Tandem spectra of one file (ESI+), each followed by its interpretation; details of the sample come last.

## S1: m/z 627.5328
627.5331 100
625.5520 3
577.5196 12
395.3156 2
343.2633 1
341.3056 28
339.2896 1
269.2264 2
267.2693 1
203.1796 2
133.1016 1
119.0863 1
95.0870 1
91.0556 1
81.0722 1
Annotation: C41H71O4+; most likely C41H72O5 as [M+H-H2O]+. No structure assigned. RT = 349 s.
Peak formulas, by exact mass: 627.5331 = C41H71O4+ (precursor); 577.5196 = C37H69O4+ loss of C4H2; 395.3156 = C24H43O4+; 341.3056 = C21H41O3+; 269.2264 = C20H29+; 267.2693 = C18H35O+; 203.1796 = C15H23+

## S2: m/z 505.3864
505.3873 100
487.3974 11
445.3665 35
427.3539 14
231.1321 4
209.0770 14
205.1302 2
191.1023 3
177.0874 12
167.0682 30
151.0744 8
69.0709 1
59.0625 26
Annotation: Tentative composition C31H53O5+. This scan alone may not settle the call. RT = 339 s

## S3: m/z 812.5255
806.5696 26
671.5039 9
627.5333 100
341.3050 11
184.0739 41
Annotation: Tentative composition C47H75NO8P+. This scan alone may not settle the call. RT = 350 s.
Peak formulas, by exact mass: 671.5039 = C45H67O4+; 627.5333 = C41H71O4+; 341.3050 = C21H41O3+; 184.0739 = C5H15NO4P+

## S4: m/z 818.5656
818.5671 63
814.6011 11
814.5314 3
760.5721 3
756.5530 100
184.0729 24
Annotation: Tentative composition C47H81NO8P+. This scan alone may not settle the call. RT = 345 s

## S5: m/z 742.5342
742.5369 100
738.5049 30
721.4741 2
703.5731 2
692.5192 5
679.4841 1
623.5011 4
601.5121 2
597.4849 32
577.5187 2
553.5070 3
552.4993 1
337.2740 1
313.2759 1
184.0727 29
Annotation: Tentative composition C41H77NO8P+. This scan alone may not settle the call. RT = 340 s.
Peak formulas, by exact mass: 742.5369 = C41H77NO8P+ (precursor); 692.5192 = C37H75NO8P+ loss of C4H2; 623.5011 = C34H72O7P+; 577.5187 = C37H69O4+; 184.0727 = C5H15NO4P+

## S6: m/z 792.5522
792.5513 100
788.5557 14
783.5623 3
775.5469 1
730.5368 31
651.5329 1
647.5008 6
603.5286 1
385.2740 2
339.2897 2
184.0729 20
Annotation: Tentative composition C45H79NO8P+. RT = 338 s

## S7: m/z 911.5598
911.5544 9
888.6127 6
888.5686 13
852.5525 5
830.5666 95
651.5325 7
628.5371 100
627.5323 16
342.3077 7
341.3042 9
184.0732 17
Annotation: Probably PI 40:6, C49H83O13P, as [M+H]+. This scan alone may not settle the call. RT = 348 s.
Peak formulas, by exact mass: 911.5544 = C49H84O13P+ (precursor); 627.5323 = C41H71O4+; 341.3042 = C21H41O3+; 184.0732 = C9H12O4+•

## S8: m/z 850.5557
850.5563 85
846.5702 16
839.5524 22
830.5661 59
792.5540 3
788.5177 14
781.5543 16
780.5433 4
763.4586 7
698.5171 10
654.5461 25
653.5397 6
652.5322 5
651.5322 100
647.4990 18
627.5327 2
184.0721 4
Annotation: Composition C47H81NO10P+; not identified further. RT = 353 s

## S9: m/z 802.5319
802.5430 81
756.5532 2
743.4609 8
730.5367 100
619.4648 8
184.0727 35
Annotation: Tentative composition C44H78NNaO8P+. RT = 344 s

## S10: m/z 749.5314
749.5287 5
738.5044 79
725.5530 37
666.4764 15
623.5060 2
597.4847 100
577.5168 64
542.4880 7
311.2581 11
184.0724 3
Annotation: Tentative composition C40H78O10P+. Class: Glycerophospholipids. RT = 350 s.
Peak formulas, by exact mass: 749.5287 = C40H78O10P+ (precursor); 577.5168 = C37H69O4+; 311.2581 = C19H35O3+

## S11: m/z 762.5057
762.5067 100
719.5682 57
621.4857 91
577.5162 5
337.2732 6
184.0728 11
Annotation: Tentative composition C43H73NO8P+. This scan alone may not settle the call. RT = 337 s

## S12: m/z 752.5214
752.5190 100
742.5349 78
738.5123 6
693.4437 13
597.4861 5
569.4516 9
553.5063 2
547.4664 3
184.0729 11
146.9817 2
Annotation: Tentative composition C42H75NO8P+. This scan alone may not settle the call. RT = 341 s

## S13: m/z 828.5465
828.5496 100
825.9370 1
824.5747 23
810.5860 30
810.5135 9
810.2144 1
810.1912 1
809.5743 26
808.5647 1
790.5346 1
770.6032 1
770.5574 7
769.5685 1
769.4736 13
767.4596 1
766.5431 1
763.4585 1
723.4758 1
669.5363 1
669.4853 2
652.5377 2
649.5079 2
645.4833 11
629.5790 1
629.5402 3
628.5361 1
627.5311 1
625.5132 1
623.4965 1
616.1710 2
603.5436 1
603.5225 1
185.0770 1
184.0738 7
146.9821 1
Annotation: Tentative composition C46H80NNaO8P+. RT = 355 s

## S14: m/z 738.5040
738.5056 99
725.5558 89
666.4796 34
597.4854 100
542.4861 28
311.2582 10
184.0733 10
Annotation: Composition C41H73NO8P+; not identified further. RT = 350 s

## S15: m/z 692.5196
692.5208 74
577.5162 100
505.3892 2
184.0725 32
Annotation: Tentative composition C37H75NO8P+. Class: Glycerophospholipids. RT = 339 s.
Peak formulas, by exact mass: 692.5208 = C37H75NO8P+ (precursor); 184.0725 = C5H15NO4P+

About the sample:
Species: Rattus norvegicus
Preparation in this study: Lipid extraction from supraspinatus muscle.
Study design: Rats received bilateral rotator cuff tears of the supraspinatus muscle. Muscle lipidomes were profiled at 0, 10, 30 and 60 days after surgery to follow changes over time.
Time: 60 days after surgery
Health: rotator cuff tear
Setting: left shoulder
Material: supraspinatus muscle
Project: Metabolomics Workbench ST000666 - GNPS - Rat Rotator Cuff Lipidomics
Keywords: Metabolomics Workbench, ST000666, MS analysis
